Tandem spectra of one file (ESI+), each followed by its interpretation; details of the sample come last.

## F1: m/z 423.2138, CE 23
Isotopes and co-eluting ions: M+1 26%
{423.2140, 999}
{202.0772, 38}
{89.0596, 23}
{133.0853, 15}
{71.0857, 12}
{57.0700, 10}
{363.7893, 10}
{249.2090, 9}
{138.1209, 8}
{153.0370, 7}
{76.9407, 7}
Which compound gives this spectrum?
Not annotated. Elutes at 20.9 min.

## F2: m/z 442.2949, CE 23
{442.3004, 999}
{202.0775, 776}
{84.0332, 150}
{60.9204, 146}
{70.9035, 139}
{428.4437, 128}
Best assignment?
Tentative formulas, best first: C27H40NO4+, score 0.11. The spectrum may be mixed. Elutes at 20.9 min.

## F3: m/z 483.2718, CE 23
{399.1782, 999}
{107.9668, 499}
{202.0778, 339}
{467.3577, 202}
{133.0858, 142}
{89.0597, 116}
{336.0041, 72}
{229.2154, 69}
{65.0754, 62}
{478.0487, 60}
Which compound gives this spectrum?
No annotation. Elutes at 20.9 min.

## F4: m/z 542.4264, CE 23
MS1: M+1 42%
{202.0782, 999}
{525.3995, 690} [C27H57O9+ (NH3 lost)]
{133.0860, 673} [C6H13O3+]
{89.0598, 412} [C4H9O2+]
{177.1122, 325} [C8H17O4+]
{542.4249, 265} [C27H60NO9+ (precursor)]
{243.2317, 254} [C15H31O2+]
{75.0664, 230}
{60.0029, 225}
{59.0419, 220}
{150.8198, 195}
{230.8936, 190}
Best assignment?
Ion formula C27H60NO9+; adduct and structure open. Likely class: Organooxygen compounds. Elutes at 20.9 min.

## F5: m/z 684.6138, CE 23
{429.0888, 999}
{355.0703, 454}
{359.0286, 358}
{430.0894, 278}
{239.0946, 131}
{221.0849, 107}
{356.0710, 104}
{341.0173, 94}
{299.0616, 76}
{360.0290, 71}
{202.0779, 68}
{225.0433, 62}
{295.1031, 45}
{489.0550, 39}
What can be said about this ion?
Likely siloxane background ion. The spectrum may be mixed. Elutes at 20.9 min.

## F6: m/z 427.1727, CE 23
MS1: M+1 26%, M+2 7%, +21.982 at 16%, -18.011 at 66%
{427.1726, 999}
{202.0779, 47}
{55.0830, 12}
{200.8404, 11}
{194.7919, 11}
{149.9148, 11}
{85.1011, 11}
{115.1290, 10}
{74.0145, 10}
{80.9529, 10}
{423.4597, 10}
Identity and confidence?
Tentative formulas, best first: C17H32O10P+, score 0.08. Elutes at 20.9 min.

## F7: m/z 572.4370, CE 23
{89.0597, 999} [C4H9O2+]
{202.0776, 972}
{133.0860, 928} [C6H13O3+]
{555.4102, 672} [C28H59O10+ (NH3 lost)]
{177.1121, 480} [C8H17O4+]
{183.9645, 255}
{281.2389, 244}
{280.2831, 243}
{87.0441, 230} [C4H7O2+]
{102.9591, 218}
{115.9469, 212}
Identity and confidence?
Tentatively CCCCCCCCCCOCCOCCOCCOCCOCCOCCOCCOCCOCCO or a related isomer (C28H58O10, [M+NH4]+). The spectrum may be mixed. Elutes at 20.9 min.
Candidates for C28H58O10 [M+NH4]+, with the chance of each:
0.41 CCCCCCCCCCOCCOCCOCCOCCOCCOCCOCCOCCOCCO
0.04 CC(C)CCCCCCCOCCOCCOCCOCCOCCOCCOCCOCCOCCO
0.55 other

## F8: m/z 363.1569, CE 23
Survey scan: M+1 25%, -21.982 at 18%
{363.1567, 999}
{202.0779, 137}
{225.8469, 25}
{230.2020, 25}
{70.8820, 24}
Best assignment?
Best ion formula, uncertain: C21H24NaO4+. Another ion of the same compound would help confirm this. Elutes at 20.9 min.

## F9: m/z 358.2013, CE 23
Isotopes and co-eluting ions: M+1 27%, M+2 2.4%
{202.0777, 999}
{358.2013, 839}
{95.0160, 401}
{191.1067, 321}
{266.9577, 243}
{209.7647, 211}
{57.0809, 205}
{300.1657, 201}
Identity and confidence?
Best ion formula, uncertain: C21H28NO4+. This scan alone may not settle the call. Elutes at 20.9 min.

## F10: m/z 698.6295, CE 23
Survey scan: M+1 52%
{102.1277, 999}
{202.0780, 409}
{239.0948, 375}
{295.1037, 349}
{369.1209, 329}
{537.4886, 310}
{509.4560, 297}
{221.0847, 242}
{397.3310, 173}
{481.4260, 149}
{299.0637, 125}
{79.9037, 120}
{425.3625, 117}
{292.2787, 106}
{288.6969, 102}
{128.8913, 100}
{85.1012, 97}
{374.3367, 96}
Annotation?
Ion formula C42H84NO6+; adduct and structure open. Elutes at 20.9 min.

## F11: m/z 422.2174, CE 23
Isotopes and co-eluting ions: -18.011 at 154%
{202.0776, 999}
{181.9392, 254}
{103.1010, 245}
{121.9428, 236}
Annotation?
Best ion formula, uncertain: C22H32NO7+. Elutes at 20.9 min.

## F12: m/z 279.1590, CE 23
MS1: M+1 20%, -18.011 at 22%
{149.0234, 999} [C8H5O3+]
{202.0780, 639}
{167.0338, 293} [C8H7O4+]
{54.0663, 124}
{112.8674, 103}
{71.0856, 99} [C5H11+]
What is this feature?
Tentatively MEHP, CCCCC(CC)COC(=O)c1ccccc1C(=O)O or a related isomer (C16H22O4, [M+H]+). Likely class: Benzene and substituted derivatives. Elutes at 20.9 min.
Candidates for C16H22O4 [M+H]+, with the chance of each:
0.32 MEHP, CCCCC(CC)COC(=O)c1ccccc1C(=O)O
0.04 Octyl hydrogen phthalate, CCCCCCCCOC(=O)c1ccccc1C(=O)O
0.64 other

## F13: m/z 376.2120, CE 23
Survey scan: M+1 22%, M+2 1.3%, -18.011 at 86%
{202.0779, 999}
{376.2122, 612} [C21H30NO5+ (precursor)]
{209.1175, 349} [C12H17O3+]
{203.0826, 188}
{328.1588, 179}
{236.8888, 175}
{283.3395, 172}
{130.1040, 168}
What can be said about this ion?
Best ion formula, uncertain: C21H30NO5+. This scan alone may not settle the call. Elutes at 20.9 min.

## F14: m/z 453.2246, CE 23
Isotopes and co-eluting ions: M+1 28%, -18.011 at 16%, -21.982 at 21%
{453.2250, 999} [C25H34NaO6+ (precursor)]
{202.0776, 104}
{81.0699, 59} [C6H9+]
{155.1430, 47} [C10H19O+]
{95.0854, 36} [C7H11+]
{133.0862, 36}
{57.0699, 33} [C4H9+]
{183.1744, 28} [C12H23O+]
{299.6752, 24}
{141.9009, 23}
{134.0493, 23}
{222.7845, 22}
{315.0021, 22}
{387.0577, 22}
{300.0632, 21}
{57.0124, 20}
Best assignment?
Best ion formula, uncertain: C25H34NaO6+. Elutes at 20.9 min.
Candidates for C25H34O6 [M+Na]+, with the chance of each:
0.11 Erectquione C, CC(C)=CCC1=C(OC(=O)C(C)C)C(=O)C2=C(C1=O)C1CC(C)(CCC1C(C)(C)O)O2
0.89 other

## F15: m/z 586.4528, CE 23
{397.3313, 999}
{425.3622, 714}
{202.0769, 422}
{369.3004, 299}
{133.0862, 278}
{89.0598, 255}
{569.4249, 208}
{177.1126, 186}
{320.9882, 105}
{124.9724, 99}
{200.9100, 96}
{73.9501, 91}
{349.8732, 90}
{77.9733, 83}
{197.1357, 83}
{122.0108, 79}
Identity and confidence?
Best ion formula, uncertain: C29H64NO10+. The spectrum may be mixed. Elutes at 20.9 min.

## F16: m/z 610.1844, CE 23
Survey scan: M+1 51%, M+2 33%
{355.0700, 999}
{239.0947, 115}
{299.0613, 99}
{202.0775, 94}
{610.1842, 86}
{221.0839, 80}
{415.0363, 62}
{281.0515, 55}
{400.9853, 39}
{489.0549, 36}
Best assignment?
Likely siloxane background ion. Elutes at 20.9 min.

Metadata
Source: Homo sapiens
Mass spectrometer: Thermo Orbitrap Exploris 240
Sample metadata: treatment: HCMV infection (TB40/E-GFP); strain: HFF-hTERT fibroblasts; time: 24 hours post infection; material: cultured fibroblast cells; sample source: Primary human fibroblast cells (HFF)
Study: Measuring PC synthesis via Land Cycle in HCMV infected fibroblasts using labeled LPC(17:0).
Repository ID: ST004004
